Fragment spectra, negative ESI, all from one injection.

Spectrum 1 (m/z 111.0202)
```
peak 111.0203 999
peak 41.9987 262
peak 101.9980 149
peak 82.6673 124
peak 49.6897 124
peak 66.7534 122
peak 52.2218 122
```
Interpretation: Ion formula C4H3N2O2-; adduct and structure open. This scan alone may not settle the call. Retention time: 3 s. CE 30.

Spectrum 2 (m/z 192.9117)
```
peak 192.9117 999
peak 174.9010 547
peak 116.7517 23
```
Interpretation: Reads as inorganic or metal-containing ion. This scan alone may not settle the call. (p = 0.78). Retention time: 18 s. CE 30.

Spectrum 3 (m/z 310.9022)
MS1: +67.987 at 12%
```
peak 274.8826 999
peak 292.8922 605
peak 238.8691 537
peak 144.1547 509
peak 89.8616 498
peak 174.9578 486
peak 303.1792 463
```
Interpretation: Reads as inorganic or metal-containing ion. (p = 0.65). Retention time: 19 s. CE 30.

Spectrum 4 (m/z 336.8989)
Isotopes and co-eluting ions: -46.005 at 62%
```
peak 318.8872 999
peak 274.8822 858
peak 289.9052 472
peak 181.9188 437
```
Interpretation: Reads as inorganic or metal-containing ion. (p = 0.65). Retention time: 35 s. CE 30.

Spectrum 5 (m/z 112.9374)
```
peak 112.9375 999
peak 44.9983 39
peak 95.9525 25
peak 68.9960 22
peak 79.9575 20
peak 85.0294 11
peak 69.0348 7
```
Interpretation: No confident formula. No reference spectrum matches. Retention time: 39 s. CE 30.

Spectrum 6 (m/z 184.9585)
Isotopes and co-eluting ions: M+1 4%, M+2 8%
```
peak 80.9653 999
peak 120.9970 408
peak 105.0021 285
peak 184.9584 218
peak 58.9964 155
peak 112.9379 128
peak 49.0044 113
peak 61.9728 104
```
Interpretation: Tentatively 2-sulfosulfanylpropanoic acid, CC(SS(=O)(=O)O)C(=O)O (C3H6O5S2, [M-H]-). Likely class: Carboxylic acids and derivatives. (p = 0.56). Retention time: 40 s. CE 30.
Peak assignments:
m/z 184.9584 C3H5O5S2- (precursor)
m/z 120.9970 C3H5O3S- loss of O2S
m/z 112.9379 HO3S2- loss of C3H4O2
m/z 105.0021 C3H5O2S- loss of SO3
m/z 80.9653 HO3S-
m/z 58.9964 C2H3S-
Candidates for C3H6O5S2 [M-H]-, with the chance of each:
56% 2-sulfosulfanylpropanoic acid, CC(SS(=O)(=O)O)C(=O)O
44% none of these

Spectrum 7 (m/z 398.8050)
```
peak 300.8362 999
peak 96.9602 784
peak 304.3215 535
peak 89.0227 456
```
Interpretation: Reads as inorganic or metal-containing ion. This scan alone may not settle the call. (p = 0.78). Retention time: 42 s. CE 30.

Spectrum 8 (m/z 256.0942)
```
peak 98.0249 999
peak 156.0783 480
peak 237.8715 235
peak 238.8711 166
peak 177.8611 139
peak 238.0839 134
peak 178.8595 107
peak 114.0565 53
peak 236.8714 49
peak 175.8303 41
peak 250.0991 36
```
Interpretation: Ion C10H14N3O5-, likely [M-H]- of C10H15N3O5; structure open. (p = 0.73) The spectrum may be mixed. Retention time: 43 s. CE 30.
Peak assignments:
m/z 238.0839 C10H12N3O4- loss of H2O
m/z 156.0783 C6H10N3O2-
m/z 114.0565 C5H8NO2-
m/z 98.0249 C4H4NO2-

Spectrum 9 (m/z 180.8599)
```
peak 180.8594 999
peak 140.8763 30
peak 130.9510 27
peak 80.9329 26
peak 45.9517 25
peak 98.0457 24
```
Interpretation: Reads as inorganic or metal-containing ion. (p = 0.65). Retention time: 44 s. CE 30.

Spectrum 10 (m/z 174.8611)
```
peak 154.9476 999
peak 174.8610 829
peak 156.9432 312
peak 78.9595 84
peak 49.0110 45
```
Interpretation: Reads as inorganic or metal-containing ion. (p = 0.80) The spectrum may be mixed. Retention time: 44 s. CE 30.

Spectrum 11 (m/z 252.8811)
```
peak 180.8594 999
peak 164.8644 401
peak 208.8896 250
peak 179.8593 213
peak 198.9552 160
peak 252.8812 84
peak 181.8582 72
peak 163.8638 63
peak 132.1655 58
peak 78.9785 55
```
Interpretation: Reads as inorganic or metal-containing ion. (p = 0.80). Retention time: 45 s. CE 30.

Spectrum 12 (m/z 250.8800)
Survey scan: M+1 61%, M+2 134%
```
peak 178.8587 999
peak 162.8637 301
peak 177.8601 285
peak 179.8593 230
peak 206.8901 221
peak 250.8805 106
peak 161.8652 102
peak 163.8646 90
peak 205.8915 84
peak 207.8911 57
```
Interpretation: Reads as inorganic or metal-containing ion. (p = 0.65). Retention time: 45 s. CE 30.

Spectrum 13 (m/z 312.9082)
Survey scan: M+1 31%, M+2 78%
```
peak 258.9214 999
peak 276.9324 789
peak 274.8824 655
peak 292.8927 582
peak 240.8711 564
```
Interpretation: Reads as inorganic or metal-containing ion. (p = 0.80). Retention time: 45 s. CE 30.

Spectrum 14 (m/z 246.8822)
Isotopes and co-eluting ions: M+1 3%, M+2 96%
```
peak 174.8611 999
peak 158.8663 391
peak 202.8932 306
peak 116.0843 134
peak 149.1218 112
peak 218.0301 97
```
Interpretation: Reads as inorganic or metal-containing ion. (p = 0.65). Retention time: 45 s. CE 30.

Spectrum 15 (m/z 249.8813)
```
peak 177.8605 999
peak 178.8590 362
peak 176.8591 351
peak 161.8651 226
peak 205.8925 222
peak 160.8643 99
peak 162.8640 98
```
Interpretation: Reads as inorganic or metal-containing ion. (p = 0.65). Retention time: 45 s. CE 30.

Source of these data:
Mass spectrometer: Thermo Orbitrap Exploris 120
Preparation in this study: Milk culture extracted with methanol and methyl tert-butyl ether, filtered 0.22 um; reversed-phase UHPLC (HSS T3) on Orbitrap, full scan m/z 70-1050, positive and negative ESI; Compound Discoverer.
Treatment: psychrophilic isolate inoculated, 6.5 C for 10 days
Strain: isolate B61
Group: psychrophile
Method: negative ion mode
Material: sterilized milk culture
Project: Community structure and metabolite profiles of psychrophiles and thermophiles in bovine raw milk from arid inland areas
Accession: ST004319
